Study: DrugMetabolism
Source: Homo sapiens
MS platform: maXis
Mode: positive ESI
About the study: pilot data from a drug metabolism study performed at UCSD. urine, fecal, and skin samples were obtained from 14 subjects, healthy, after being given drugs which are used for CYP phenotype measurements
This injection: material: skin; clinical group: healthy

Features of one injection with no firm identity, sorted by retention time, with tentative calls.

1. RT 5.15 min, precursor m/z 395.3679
**+++ over 50%** 395.368 [precursor]
**++ 10 to 50%** 159.115 [C12H15+]
**+ up to 10%** 329.320 [C24H41+] / 289.290 [C21H37+] / 275.275 [C20H35+] / 255.210 [C19H27+] / 247.242 [C18H31+] / 241.194 [C18H25+] / 213.163 [C16H21+] / 201.162 [C15H21+] / 199.147 [C15H19+] / 187.148 [C14H19+] / 185.132 [C14H17+] / 179.179 [C13H23+] / 173.130 [C13H17+] / 161.129 / 160.118 / 157.100 [C12H13+] / 149.132 [C11H17+] / 147.115 [C11H15+] / 146.100 / 145.098 / 137.128 / 135.115 [C10H15+] / 133.099 [C10H13+] / 131.082 / 125.129 / 123.111 / 119.084 [C9H11+] / 111.113 / 109.096 / 107.081 / 105.066 / 97.097 / 85.096 / 81.065
Interpretation: Tentative composition C29H47+. Likely class: Steroids and steroid derivatives.
Possible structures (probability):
- Ikshusterol, CCC(CCC(C)C1CCC2C3C(O)C=C4CC(O)CCC4(C)C3CCC12C)C(C)C as [M+H-2H2O]+, p=0.19
- Stigmast-4-ene-3,6-diol, CCC(CCC(C)C1CCC2C3CC(O)C4=CC(O)CCC4(C)C3CCC12C)C(C)C as [M+H-2H2O]+, p=0.04
- CCC(CCC(C)C1CCC2C3C=CC4=CC=CCC4(C)C3CCC12C)C(C)C as [M+H]+, p=0.04
- other, p=0.73

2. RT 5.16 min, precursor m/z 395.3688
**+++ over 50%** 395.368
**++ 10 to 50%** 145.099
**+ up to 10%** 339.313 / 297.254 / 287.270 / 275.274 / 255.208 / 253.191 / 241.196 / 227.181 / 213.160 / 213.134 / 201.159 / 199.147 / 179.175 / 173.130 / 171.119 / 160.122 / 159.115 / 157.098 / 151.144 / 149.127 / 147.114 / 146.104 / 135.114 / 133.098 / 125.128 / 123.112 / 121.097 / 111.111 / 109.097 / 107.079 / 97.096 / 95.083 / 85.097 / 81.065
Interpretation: Tentative composition C29H47+. This scan alone may not settle the call.

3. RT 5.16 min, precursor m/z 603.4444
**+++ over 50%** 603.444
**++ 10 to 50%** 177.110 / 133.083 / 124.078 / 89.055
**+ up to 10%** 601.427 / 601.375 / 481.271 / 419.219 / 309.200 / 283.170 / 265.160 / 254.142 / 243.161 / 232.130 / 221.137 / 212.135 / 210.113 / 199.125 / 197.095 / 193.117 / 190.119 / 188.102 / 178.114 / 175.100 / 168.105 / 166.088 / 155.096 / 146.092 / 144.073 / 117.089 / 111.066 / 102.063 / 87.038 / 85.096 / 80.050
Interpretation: Tentative composition C31H64NaO9+. The call may need more than this one scan.

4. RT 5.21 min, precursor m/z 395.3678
**+++ over 50%** 395.368 [precursor]
**++ 10 to 50%** 159.114 [C12H15+] / 145.098
**+ up to 10%** 329.322 [C24H41+] / 301.291 [C22H37+] / 289.289 [C21H37+] / 287.274 [C21H35+] / 275.274 [C20H35+] / 255.210 [C19H27+] / 247.243 [C18H31+] / 241.193 [C18H25+] / 227.178 [C17H23+] / 213.163 [C16H21+] / 201.163 [C15H21+] / 199.147 [C15H19+] / 187.147 [C14H19+] / 185.131 [C14H17+] / 173.130 [C13H17+] / 161.130 [C12H17+] / 157.100 [C12H13+] / 149.129 / 147.114 / 137.130 / 135.114 / 133.098 / 131.082 / 121.097 / 111.113 / 109.098 / 107.080 / 97.097 / 95.082 / 93.066 / 85.096 / 83.079 / 81.064
Interpretation: Tentative composition C29H47+. Likely class: Steroids and steroid derivatives.
Possible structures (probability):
- Ikshusterol, CCC(CCC(C)C1CCC2C3C(O)C=C4CC(O)CCC4(C)C3CCC12C)C(C)C as [M+H-2H2O]+, p=0.19
- Stigmast-4-ene-3,6-diol, CCC(CCC(C)C1CCC2C3CC(O)C4=CC(O)CCC4(C)C3CCC12C)C(C)C as [M+H-2H2O]+, p=0.04
- CCC(CCC(C)C1CCC2C3C=CC4=CC=CCC4(C)C3CCC12C)C(C)C as [M+H]+, p=0.04
- other, p=0.73

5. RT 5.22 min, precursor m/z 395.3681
**+++ over 50%** 395.368 [precursor]
**++ 10 to 50%** 159.116 [C12H15+] / 145.098
**+ up to 10%** 379.308 / 378.304 / 301.288 [C22H37+] / 287.271 [C21H35+] / 275.273 [C20H35+] / 255.210 [C19H27+] / 247.242 [C18H31+] / 241.193 [C18H25+] / 227.178 [C17H23+] / 215.179 [C16H23+] / 213.161 [C16H21+] / 201.164 [C15H21+] / 199.147 [C15H19+] / 187.146 [C14H19+] / 185.130 [C14H17+] / 173.131 [C13H17+] / 161.131 [C12H17+] / 160.116 / 151.143 / 149.130 [C11H17+] / 147.114 / 146.104 / 137.130 / 135.112 / 133.099 [C10H13+] / 131.082 / 123.115 [C9H15+] / 119.081 / 109.097 / 95.080 / 85.096 / 83.081 / 81.064
Interpretation: Tentative composition C29H47+. Likely class: Steroids and steroid derivatives.
Possible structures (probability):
- Ikshusterol, CCC(CCC(C)C1CCC2C3C(O)C=C4CC(O)CCC4(C)C3CCC12C)C(C)C as [M+H-2H2O]+, p=0.19
- Stigmast-4-ene-3,6-diol, CCC(CCC(C)C1CCC2C3CC(O)C4=CC(O)CCC4(C)C3CCC12C)C(C)C as [M+H-2H2O]+, p=0.04
- CCC(CCC(C)C1CCC2C3C=CC4=CC=CCC4(C)C3CCC12C)C(C)C as [M+H]+, p=0.04
- other, p=0.73

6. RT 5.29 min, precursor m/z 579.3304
**+++ over 50%** 579.330 [precursor] / 449.194 [C20H34O9P+] / 262.994
**++ 10 to 50%** 523.267 [C24H44O10P+] / 506.259 / 505.254 [C24H42O9P+] / 450.198 / 393.128 [C16H26O9P+] / 375.122 / 349.178 [C16H30O6P+] / 319.058 / 293.114 / 263.998 / 244.984 [C8H6O7P+] / 237.052 / 234.999 / 180.988 [C4H6O6P+]
**+ up to 10%** 576.419 / 524.271 / 507.265 / 394.130 / 376.123 / 347.124 / 337.064 [C12H18O9P+] / 320.065 / 294.120 / 291.061 / 281.004 / 275.070 / 236.003 / 219.001 / 216.989 [C7H6O6P+] / 207.006 / 198.998 [C4H8O7P+] / 162.976 / 152.993
Interpretation: Tentative composition C28H52O10P+.

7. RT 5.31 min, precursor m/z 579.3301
**+++ over 50%** 579.330 [precursor] / 449.195 [C20H34O9P+] / 262.994
**++ 10 to 50%** 523.267 [C24H44O10P+] / 506.260 / 505.257 [C24H42O9P+] / 450.198 / 393.132 [C16H26O9P+] / 375.121 / 319.057 / 293.113 / 263.999 / 244.984 [C8H6O7P+] / 237.052 / 235.000 / 180.988 [C4H6O6P+]
**+ up to 10%** 524.267 / 507.262 / 451.199 / 431.184 / 394.136 / 376.131 / 349.181 / 337.069 [C12H18O9P+] / 320.062 / 294.114 / 291.065 / 281.005 / 275.066 / 219.003 [C7H8O6P+] / 216.988 [C7H6O6P+] / 198.999 [C4H8O7P+] / 188.993 / 170.981 / 162.975 / 152.993
Interpretation: Tentative composition C28H52O10P+.

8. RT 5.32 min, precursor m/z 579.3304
**+++ over 50%** 579.331 [precursor] / 449.195 [C20H34O9P+] / 262.994 / 180.988 [C4H6O6P+]
**++ 10 to 50%** 523.267 [C24H44O10P+] / 505.255 [C24H42O9P+] / 450.194 / 393.133 [C16H26O9P+] / 375.122 / 319.059 / 293.117 [C19H17O3+] / 263.999 / 237.051 [C8H14O6P+] / 234.999 / 199.000
**+ up to 10%** 577.422 / 577.373 / 576.411 / 524.271 / 506.262 / 451.201 / 431.190 / 394.127 / 349.175 [C16H30O6P+] / 347.124 [C15H24O7P+] / 337.066 [C12H18O9P+] / 320.059 / 281.008 / 264.997 / 244.983 [C8H6O7P+] / 219.003 [C7H8O6P+] / 216.987 [C7H6O6P+] / 199.125 / 162.977 [C4H4O5P+] / 133.084 / 89.053
Interpretation: Tentative composition C28H52O10P+.

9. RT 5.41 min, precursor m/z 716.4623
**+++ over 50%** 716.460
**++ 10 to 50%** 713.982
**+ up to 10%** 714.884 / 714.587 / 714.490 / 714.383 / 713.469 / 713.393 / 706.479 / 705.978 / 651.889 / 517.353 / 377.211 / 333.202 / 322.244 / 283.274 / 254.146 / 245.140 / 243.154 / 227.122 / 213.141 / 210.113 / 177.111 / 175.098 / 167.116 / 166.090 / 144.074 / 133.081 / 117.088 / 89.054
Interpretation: Tentative composition C34H70NO12S+. This scan alone may not settle the call.

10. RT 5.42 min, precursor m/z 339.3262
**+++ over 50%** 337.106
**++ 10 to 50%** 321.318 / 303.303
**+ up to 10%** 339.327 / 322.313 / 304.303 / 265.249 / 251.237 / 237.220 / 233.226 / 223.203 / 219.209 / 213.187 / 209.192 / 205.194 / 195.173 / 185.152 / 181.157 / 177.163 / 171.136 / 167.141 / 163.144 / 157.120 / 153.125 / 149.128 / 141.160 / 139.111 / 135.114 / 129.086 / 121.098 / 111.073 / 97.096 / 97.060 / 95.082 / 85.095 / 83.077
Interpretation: Tentative composition C22H43O2+. Some main peaks are unassigned, so the spectrum may be mixed.

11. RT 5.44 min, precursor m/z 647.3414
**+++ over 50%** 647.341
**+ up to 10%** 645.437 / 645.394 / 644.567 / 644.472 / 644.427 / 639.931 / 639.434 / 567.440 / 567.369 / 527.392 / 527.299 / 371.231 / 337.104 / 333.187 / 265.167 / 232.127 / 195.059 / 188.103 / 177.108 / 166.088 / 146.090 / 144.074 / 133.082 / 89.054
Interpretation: Neutral losses: HPO3 to 567.369. Fragments with one fitting formula: 146.090 C5H12N3O2+.

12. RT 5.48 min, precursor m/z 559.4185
**+++ over 50%** 559.419 [precursor]
**++ 10 to 50%** 207.135
**+ up to 10%** 557.379 / 551.893 / 551.380 / 539.401 / 409.254 / 395.243 / 313.276 [C19H37O3+] / 302.177 / 301.164 / 298.138 / 267.155 / 266.151 / 251.124 / 249.146 / 245.138 [C12H21O5+] / 243.150 / 232.126 / 228.164 / 227.164 [C13H23O3+] / 227.127 [C12H19O4+] / 210.126 / 209.156 / 207.098 / 188.103 / 177.109 / 169.191 / 166.090 / 165.087 / 155.098 / 134.088 / 133.083 / 124.046 / 102.064 / 89.054
Interpretation: Ion C29H60NaO8+, likely [M+Na]+ of C29H60O8; structure open. Another ion of the same compound would help confirm this.

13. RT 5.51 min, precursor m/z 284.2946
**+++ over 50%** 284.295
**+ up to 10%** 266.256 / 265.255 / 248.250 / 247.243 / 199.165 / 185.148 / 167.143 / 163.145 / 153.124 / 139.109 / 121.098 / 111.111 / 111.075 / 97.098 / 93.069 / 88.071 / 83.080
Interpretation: Tentative composition C18H38NO+.

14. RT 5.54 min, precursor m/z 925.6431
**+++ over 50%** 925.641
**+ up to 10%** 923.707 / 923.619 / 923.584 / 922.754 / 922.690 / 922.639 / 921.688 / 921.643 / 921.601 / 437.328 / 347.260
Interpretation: Tentative composition C46H94NaO16+. Another ion of the same compound would help confirm this.

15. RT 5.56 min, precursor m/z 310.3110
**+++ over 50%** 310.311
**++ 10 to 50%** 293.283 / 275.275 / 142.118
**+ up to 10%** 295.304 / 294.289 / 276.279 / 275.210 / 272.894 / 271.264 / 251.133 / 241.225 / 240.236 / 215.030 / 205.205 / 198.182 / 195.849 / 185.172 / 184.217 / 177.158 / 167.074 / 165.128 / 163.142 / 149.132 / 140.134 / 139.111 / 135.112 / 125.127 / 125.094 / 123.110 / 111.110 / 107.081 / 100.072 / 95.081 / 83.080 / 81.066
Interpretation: Tentative composition C20H40NO+.

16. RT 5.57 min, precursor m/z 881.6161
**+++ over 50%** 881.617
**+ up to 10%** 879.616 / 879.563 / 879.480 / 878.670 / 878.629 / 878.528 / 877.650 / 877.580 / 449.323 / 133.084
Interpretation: Tentative composition C44H90NaO15+. Another ion of the same compound would help confirm this.
